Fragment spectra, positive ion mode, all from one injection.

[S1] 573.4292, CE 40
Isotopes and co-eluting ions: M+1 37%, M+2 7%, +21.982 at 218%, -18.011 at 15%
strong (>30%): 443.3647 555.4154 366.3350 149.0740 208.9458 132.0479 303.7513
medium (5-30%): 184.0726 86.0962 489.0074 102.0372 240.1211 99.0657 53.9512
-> Likely formula C31H60N2O5S ([M+H]+, ion C31H61N2O5S+). Retention 10.6 min.
Ranked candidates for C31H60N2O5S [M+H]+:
  CCCCCCCCCCCCCCCCCCCC(=O)SCCNC(=O)CCNC(=O)C(O)C(C)(C)CO (in silico) (21%)
  something else (79%)

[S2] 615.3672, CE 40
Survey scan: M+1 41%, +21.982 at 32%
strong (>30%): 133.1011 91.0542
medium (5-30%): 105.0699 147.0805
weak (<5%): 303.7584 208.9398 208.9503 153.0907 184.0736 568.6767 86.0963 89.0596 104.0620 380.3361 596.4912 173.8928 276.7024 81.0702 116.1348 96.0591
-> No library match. Ranked ion formulas (unconfirmed): C39H51O6+ (score 0.53, explains 66%). The first would be C39H50O6 as [M+H]+. Fragments with one fitting formula: 133.1011 C10H13+, 105.0699 C8H9+, 91.0542 C7H7+. Commonly read as 91.0542 (benzyl or tropylium), though other structures fit. Retention 10.6 min.

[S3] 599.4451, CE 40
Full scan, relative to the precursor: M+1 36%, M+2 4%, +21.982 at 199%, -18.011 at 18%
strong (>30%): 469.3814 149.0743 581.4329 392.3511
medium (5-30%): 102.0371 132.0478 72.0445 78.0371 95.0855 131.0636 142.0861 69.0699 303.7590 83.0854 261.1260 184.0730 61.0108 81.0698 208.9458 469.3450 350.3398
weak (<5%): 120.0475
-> Likely formula C33H62N2O5S ([M+H]+, ion C33H63N2O5S+). Retention 10.6 min.
Ranked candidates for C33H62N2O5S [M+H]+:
  CCCCCCCCC=CCCCCCCCCCCCC(=O)SCCNC(=O)CCNC(=O)C(O)C(C)(C)CO (in silico) (19%)
  something else (81%)

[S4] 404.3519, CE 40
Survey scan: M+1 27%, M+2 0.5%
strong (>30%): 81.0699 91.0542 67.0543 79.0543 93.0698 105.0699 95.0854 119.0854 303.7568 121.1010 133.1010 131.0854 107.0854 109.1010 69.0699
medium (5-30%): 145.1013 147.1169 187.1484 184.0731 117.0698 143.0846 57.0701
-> Tentative composition C26H46NO2+. Retention 10.6 min.

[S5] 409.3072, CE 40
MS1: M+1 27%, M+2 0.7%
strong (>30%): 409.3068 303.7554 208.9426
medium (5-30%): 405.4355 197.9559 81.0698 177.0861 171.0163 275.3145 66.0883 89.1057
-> Tentative composition C26H42NaO2+. Another ion of the same compound would help confirm this. Much of the strong signal is not assigned to this ion. Retention 10.6 min.

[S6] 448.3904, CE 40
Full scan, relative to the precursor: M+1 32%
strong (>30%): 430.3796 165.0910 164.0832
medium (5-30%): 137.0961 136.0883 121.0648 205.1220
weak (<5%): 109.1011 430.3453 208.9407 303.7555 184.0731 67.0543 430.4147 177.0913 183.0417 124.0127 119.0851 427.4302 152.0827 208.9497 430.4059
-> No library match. Ranked ion formulas (unconfirmed): C27H50N3O2+ (score 0.74, explains 79%). The first would be C27H49N3O2 as [M+H]+. Losses from the precursor: H2O to 430.3796. Fragments with one fitting formula: 137.0961 C9H13O+, 121.0648 C8H9O+. Retention 10.7 min.

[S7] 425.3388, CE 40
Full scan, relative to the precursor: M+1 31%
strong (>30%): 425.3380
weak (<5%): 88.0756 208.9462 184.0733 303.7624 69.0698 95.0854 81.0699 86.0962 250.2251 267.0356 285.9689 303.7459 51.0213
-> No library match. No formula scored well. Fragments with one fitting formula: 95.0854 C7H11+, 88.0756 C4H10NO+, 86.0962 C5H12N+, 81.0699 C6H9+, 69.0698 C5H9+. Retention 10.6 min.

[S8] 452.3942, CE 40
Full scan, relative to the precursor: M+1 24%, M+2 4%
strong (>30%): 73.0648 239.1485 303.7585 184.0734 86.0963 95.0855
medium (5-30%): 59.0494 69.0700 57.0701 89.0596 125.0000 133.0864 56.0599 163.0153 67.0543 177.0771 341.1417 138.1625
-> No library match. No formula scored well. Fragments with one fitting formula: 133.0864 C6H13O3+, 95.0855 C7H11+, 89.0596 C4H9O2+, 86.0963 C5H12N+, 73.0648 C4H9O+, 69.0700 C5H9+, 59.0494 C3H7O+, 57.0701 C4H9+. Commonly read as 133.0864 (polyethylene glycol unit), 89.0596 (polyethylene glycol unit), though other structures fit. Retention 10.5 min.

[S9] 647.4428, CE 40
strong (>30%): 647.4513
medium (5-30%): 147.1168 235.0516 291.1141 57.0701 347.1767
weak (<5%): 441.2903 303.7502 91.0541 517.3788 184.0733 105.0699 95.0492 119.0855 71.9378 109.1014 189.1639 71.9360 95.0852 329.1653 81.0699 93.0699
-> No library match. No formula scored well. Fragments with one fitting formula: 147.1168 C11H15+, 119.0855 C9H11+, 109.1014 C8H13+, 105.0699 C8H9+, 95.0852 C7H11+, 95.0492 C6H7O+, 91.0541 C7H7+, 57.0701 C4H9+. Commonly read as 91.0541 (benzyl or tropylium), though other structures fit. The spectrum may be mixed. Retention 10.6 min.

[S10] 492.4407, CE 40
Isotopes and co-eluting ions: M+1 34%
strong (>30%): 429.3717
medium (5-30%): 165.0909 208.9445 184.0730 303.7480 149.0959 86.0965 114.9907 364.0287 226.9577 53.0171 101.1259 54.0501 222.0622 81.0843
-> Tentative composition C31H58NO3+. Retention 10.7 min.

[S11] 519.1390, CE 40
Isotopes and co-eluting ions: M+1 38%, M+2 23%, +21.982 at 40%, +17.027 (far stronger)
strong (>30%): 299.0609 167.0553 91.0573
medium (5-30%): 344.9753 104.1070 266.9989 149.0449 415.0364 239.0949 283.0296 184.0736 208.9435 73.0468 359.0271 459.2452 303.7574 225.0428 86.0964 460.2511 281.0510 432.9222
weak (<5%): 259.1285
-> Reads as siloxane background ion. Retention 10.6 min.

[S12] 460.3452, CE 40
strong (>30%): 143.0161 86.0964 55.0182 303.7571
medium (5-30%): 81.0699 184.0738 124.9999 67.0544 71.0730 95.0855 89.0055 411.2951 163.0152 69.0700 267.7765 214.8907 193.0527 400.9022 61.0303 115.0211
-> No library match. Ranked ion formulas (unconfirmed): C25H50NO4S+ (score 0.59, explains 66%). The first would be C25H49NO4S as [M+H]+. Fragments with one fitting formula: 95.0855 C7H11+, 86.0964 C5H12N+, 81.0699 C6H9+, 69.0700 C5H9+, 67.0544 C5H7+, 55.0182 C3H3O+. The spectrum may be mixed. Retention 10.5 min.

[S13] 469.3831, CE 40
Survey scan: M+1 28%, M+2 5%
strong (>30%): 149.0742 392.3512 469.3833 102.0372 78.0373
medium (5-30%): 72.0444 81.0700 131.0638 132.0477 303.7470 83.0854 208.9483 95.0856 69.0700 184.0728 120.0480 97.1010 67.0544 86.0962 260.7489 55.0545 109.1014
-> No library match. No formula scored well. Fragments with one fitting formula: 97.1010 C7H13+, 95.0856 C7H11+, 86.0962 C5H12N+, 83.0854 C6H11+, 81.0700 C6H9+, 72.0444 C3H6NO+, 69.0700 C5H9+, 67.0544 C5H7+. Retention 10.6 min.

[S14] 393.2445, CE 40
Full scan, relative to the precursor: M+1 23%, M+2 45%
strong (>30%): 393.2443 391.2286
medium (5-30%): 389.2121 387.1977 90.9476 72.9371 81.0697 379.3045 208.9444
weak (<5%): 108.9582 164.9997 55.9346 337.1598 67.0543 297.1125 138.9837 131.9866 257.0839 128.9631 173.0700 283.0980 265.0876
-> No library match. No formula scored well. Fragments with one fitting formula: 81.0697 C6H9+, 67.0543 C5H7+. Retention 10.7 min.

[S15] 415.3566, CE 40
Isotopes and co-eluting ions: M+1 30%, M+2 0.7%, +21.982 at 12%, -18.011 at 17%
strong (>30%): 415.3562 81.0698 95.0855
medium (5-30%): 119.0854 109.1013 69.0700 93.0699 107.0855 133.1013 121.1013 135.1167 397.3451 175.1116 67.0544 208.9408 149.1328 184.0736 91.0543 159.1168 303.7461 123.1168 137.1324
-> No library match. No formula scored well. Losses from the precursor: H2O to 397.3451. Fragments with one fitting formula: 133.1013 C10H13+, 119.0854 C9H11+, 109.1013 C8H13+, 107.0855 C8H11+, 95.0855 C7H11+, 93.0699 C7H9+, 81.0698 C6H9+, 69.0700 C5H9+. Retention 10.4 min.

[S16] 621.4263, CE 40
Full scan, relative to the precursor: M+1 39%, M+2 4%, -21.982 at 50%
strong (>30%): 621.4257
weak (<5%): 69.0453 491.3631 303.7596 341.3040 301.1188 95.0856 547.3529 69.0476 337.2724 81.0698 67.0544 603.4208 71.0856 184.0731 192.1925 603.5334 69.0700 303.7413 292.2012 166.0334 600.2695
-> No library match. No formula scored well. Fragments with one fitting formula: 95.0856 C7H11+, 81.0698 C6H9+, 71.0856 C5H11+, 69.0700 C5H9+, 69.0453 C3H5N2+, 67.0544 C5H7+. Retention 10.6 min.

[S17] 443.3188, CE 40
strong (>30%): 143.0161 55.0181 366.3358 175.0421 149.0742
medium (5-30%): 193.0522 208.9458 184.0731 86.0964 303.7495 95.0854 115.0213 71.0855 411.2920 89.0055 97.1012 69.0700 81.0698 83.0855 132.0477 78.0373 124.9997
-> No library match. No formula scored well. Fragments with one fitting formula: 97.1012 C7H13+, 95.0854 C7H11+, 86.0964 C5H12N+, 83.0855 C6H11+, 81.0698 C6H9+, 71.0855 C5H11+, 69.0700 C5H9+, 55.0181 C3H3O+. The spectrum may be mixed. Retention 10.5 min.

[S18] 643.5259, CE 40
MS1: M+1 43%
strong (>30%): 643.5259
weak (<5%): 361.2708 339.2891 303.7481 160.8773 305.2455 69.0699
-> Tentative composition C39H72NaO5+. Retention 10.4 min.

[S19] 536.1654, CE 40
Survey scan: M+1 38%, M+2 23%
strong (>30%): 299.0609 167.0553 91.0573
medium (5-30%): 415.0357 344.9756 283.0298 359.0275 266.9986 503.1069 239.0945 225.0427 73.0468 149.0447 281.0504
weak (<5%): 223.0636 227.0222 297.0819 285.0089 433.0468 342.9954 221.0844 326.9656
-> Reads as siloxane background ion. Retention 10.6 min.

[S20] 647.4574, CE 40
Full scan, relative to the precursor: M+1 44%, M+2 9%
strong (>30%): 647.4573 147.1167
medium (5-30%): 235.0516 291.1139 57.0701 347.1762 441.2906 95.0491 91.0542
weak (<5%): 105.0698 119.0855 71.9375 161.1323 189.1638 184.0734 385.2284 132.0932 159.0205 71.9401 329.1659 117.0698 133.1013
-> Tentatively Irgafos 168, CC(C)(C)c1ccc(OP(Oc2ccc(C(C)(C)C)cc2C(C)(C)C)Oc2ccc(C(C)(C)C)cc2C(C)(C)C)c(C(C)(C)C)c1 (C42H63O3P, [M+H]+). Class: Benzene and substituted derivatives. Retention 10.6 min.
Ranked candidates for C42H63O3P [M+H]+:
  Irgafos 168, CC(C)(C)c1ccc(OP(Oc2ccc(C(C)(C)C)cc2C(C)(C)C)Oc2ccc(C(C)(C)C)cc2C(C)(C)C)c(C(C)(C)C)c1 (50%)
  tris(3,5-ditert-butylphenyl) phosphite, CC(C)(C)c1cc(OP(Oc2cc(C(C)(C)C)cc(C(C)(C)C)c2)Oc2cc(C(C)(C)C)cc(C(C)(C)C)c2)cc(C(C)(C)C)c1 (7%)
  something else (43%)

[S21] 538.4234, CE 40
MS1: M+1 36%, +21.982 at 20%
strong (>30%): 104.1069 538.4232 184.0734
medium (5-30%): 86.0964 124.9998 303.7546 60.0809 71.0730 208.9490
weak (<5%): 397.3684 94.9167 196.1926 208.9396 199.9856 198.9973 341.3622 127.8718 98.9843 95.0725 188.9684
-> Likely formula C28H60NO6P ([M+H]+, ion C28H61NO6P+). Class: Glycerophospholipids. Retention 10.4 min.

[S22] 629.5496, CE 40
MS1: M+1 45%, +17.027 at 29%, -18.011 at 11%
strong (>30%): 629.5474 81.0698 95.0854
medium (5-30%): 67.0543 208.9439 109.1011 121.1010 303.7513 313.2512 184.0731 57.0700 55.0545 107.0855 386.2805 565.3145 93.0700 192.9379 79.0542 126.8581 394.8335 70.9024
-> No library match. Ranked ion formulas (unconfirmed): C41H73O4+ (score 0.66, explains 69%). The first would be C41H72O4 as [M+H]+. Fragments with one fitting formula: 121.1010 C9H13+, 109.1011 C8H13+, 107.0855 C8H11+, 95.0854 C7H11+, 81.0698 C6H9+, 67.0543 C5H7+, 57.0700 C4H9+, 55.0545 C4H7+. Retention 10.7 min.

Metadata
Source: Homo sapiens
MS platform: Thermo Q Exactive HF-X Orbitrap
Treatment: beta-glucan
Method: reversed phase C18, positive mode
Material: monocytes (cultured cells)
Sample metadata: chromatography: Reversed phase; ACQUITY UPLC BEH C18 (100 x 2.1mm,1.7um); sample source: Cultured cells
Title: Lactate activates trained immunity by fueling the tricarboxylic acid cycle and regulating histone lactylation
